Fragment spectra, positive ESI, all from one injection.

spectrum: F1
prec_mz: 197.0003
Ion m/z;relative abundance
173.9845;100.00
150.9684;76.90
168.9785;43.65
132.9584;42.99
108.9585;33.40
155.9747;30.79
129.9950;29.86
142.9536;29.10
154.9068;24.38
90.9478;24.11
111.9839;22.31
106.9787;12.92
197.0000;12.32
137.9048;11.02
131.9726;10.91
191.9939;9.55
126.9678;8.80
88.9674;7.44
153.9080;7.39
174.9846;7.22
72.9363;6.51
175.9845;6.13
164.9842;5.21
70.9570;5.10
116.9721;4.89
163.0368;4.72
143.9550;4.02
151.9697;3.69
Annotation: Reads as inorganic or metal-containing ion. It comes off at 9.6 min.

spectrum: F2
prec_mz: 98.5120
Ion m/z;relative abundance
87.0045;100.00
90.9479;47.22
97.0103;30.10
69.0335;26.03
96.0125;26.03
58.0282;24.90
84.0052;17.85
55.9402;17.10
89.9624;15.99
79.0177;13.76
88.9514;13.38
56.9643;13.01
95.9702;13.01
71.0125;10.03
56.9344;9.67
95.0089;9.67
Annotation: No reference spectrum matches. No confident formula. It comes off at 9.6 min.

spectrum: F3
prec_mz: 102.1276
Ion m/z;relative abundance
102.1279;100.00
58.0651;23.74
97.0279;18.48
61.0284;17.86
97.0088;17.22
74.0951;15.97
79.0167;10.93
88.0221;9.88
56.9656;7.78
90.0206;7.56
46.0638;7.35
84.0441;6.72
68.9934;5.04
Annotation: Ion formula probably C6H16N+. This spectrum alone may not be enough to confirm it. It comes off at 9.6 min.

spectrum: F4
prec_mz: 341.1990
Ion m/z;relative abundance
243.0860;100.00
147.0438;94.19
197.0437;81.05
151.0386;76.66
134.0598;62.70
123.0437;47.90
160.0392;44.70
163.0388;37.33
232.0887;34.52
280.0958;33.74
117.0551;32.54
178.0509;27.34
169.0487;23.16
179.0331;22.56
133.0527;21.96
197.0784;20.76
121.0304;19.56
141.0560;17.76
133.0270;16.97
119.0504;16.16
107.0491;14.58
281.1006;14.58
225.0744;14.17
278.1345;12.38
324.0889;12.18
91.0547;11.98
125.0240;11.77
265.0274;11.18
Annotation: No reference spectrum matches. No confident formula. By mass alone: 123.0437 C7H7O2+, 117.0551 C5H9O3+, 107.0491 C7H7O+, 91.0547 C7H7+. It comes off at 9.6 min.

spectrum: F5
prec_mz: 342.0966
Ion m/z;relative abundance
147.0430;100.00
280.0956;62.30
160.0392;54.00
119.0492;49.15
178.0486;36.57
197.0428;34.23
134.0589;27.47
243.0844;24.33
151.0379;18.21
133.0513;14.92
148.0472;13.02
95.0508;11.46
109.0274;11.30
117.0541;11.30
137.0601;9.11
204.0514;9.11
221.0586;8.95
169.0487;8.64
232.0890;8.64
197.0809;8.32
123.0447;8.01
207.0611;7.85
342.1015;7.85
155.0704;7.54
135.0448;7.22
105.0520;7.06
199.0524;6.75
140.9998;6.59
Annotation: Ion formula probably C18H16NO6+. It comes off at 9.7 min.

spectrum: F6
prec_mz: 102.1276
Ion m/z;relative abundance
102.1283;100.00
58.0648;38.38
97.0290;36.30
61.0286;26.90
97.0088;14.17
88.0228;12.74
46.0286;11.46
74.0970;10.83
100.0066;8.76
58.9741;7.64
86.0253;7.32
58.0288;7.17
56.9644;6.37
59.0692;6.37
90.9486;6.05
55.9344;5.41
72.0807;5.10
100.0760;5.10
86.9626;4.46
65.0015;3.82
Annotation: Ion formula probably C6H16N+. It comes off at 9.7 min.

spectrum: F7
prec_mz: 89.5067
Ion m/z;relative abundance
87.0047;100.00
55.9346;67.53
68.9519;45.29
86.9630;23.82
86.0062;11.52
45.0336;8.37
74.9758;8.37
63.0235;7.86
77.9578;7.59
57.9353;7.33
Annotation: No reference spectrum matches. No confident formula. It comes off at 9.7 min.

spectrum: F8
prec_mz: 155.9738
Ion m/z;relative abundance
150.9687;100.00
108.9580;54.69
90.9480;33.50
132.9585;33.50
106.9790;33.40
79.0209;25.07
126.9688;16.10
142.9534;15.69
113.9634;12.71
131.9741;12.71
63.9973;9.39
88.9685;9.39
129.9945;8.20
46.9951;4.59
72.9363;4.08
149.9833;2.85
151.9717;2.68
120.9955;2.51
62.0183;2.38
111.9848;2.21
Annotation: Reads as inorganic or metal-containing ion. It comes off at 9.7 min.

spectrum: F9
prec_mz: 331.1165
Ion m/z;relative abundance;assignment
147.0439;100.00;C9H7O2+ loss of C9H12O4
91.0550;31.47;C7H7+
165.0552;28.91;C9H9O3+ loss of C9H10O3
119.0496;28.49;C8H7O+
121.0652;24.96;C8H9O+
167.0692;11.13;
194.9236;9.23;
251.9769;8.95;
128.0430;8.01;
148.9722;6.79;
181.9978;6.79;
137.0596;6.51;C8H9O2+ loss of C10H10O4
298.0520;6.38;
120.0519;6.24;
93.0708;5.83;C7H9+
252.9577;5.70;
254.9229;5.70;
209.0931;5.56;
229.1560;5.56;
119.0810;5.43;
245.0231;5.43;
142.9552;5.29;
210.0522;5.16;
77.0372;5.02;
98.0627;5.02;
108.9769;5.02;CHO6+
148.0475;4.89;
168.0723;4.89;
Annotation: Ion C18H19O6+, likely [M+H]+ of C18H18O6; structure open. It comes off at 9.7 min.

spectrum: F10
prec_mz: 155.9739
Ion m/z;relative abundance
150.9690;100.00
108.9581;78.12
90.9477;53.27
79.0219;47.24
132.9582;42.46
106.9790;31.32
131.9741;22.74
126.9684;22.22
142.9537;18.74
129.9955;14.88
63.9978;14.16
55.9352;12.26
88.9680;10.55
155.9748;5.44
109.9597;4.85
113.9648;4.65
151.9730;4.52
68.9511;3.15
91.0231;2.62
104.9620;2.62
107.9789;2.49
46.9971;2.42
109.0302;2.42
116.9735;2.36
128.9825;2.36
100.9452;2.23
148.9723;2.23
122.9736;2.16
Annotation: Reads as inorganic or metal-containing ion. It comes off at 9.7 min.

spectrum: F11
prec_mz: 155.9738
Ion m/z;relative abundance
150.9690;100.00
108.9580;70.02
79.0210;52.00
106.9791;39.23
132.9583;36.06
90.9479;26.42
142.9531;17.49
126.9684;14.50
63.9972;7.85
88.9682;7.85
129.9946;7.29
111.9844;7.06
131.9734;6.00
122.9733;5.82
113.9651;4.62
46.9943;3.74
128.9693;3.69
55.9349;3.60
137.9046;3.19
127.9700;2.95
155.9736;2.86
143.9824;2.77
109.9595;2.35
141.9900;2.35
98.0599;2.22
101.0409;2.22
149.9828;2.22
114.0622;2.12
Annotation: Reads as inorganic or metal-containing ion. It comes off at 9.7 min.

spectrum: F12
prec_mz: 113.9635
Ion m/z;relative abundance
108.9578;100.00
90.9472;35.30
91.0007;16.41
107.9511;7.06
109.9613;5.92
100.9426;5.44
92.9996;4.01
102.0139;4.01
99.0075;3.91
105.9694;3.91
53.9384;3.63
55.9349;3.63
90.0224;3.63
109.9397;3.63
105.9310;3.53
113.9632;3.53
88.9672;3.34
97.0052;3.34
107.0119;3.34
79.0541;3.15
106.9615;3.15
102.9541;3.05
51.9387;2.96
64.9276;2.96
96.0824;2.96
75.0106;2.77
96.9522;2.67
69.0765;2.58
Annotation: Reads as inorganic or metal-containing ion. It comes off at 9.8 min.

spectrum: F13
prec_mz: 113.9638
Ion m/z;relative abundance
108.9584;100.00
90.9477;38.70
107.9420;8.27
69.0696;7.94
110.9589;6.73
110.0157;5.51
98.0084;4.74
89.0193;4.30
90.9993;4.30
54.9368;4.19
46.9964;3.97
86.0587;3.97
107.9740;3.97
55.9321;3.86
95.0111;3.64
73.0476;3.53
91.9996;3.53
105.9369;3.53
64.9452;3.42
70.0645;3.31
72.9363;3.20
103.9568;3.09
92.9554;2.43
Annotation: Reads as inorganic or metal-containing ion. It comes off at 9.8 min.

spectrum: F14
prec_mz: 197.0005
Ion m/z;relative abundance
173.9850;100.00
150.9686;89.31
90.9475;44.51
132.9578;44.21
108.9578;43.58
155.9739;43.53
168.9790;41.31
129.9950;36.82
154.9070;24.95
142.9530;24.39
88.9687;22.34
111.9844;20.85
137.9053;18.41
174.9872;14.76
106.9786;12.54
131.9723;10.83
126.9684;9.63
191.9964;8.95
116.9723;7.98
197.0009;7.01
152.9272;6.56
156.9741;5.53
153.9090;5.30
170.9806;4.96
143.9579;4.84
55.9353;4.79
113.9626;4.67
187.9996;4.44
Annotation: Reads as inorganic or metal-containing ion. It comes off at 9.8 min.

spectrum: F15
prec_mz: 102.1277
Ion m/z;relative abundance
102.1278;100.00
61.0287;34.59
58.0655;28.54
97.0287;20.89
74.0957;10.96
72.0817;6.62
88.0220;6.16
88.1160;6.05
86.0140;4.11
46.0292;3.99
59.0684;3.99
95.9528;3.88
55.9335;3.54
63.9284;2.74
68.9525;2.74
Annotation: Ion formula probably C6H16N+. This spectrum alone may not be enough to confirm it. It comes off at 9.8 min.

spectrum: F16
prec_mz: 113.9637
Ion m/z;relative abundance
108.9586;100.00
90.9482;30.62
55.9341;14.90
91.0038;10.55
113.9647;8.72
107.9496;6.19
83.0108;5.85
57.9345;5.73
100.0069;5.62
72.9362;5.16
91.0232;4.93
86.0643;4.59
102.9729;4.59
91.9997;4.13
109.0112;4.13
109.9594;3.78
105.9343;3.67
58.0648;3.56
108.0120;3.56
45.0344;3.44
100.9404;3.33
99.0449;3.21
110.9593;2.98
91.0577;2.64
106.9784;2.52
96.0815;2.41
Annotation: Reads as inorganic or metal-containing ion. It comes off at 9.8 min.

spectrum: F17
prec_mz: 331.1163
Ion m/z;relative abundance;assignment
147.0441;100.00;C9H7O2+ loss of C9H12O4
119.0497;43.68;C8H7O+
91.0546;20.43;C7H7+
121.0653;16.03;C8H9O+
165.0545;15.87;C9H9O3+ loss of C9H10O3
167.0706;13.71;C9H11O3+ loss of C9H8O3
148.0465;9.22;
95.0852;5.15;C7H11+
123.0438;4.98;C7H7O2+
95.0485;4.57;C6H7O+
149.0490;4.49;
181.0502;4.40;C9H9O4+ loss of C9H10O2
151.0390;4.32;C8H7O3+ loss of C10H12O3
166.0565;4.24;
194.9751;3.99;
93.0693;3.82;
132.9596;3.66;
143.0302;3.66;
122.0674;3.57;
213.0379;3.49;
309.9984;3.49;
220.9913;3.41;
255.1001;3.41;
118.1214;3.16;
173.9622;3.16;
182.0718;3.16;
236.9814;3.16;
89.0397;3.07;
Annotation: Ion C18H19O6+, likely [M+H]+ of C18H18O6; structure open. A better scan would help confirm this. It comes off at 9.8 min.

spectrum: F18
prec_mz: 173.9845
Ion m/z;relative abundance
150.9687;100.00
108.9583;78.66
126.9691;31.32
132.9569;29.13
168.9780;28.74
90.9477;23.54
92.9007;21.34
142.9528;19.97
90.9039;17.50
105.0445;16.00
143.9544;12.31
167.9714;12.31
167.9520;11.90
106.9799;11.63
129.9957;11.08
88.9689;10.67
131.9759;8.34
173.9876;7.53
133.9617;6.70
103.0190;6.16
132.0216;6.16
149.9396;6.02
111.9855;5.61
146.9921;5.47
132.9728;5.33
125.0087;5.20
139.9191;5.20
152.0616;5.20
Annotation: Reads as inorganic or metal-containing ion. It comes off at 9.8 min.

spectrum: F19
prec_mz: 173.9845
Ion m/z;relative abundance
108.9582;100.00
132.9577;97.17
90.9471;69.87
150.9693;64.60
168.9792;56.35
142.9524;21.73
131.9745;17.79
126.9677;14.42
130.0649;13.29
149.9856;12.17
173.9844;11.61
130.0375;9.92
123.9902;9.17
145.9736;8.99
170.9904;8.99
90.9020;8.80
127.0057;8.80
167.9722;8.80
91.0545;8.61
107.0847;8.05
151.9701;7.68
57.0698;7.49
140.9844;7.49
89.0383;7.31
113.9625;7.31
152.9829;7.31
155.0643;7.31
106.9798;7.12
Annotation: Reads as inorganic or metal-containing ion. It comes off at 9.8 min.

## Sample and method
Species: Stereospermum acuminatissimum
Study design: Dereplication of iridoid-type compounds in an extract of Stereospermum acuminatissimum using GNPS molecular networking.
Study: extraction of irridoids from stereospermum genus.
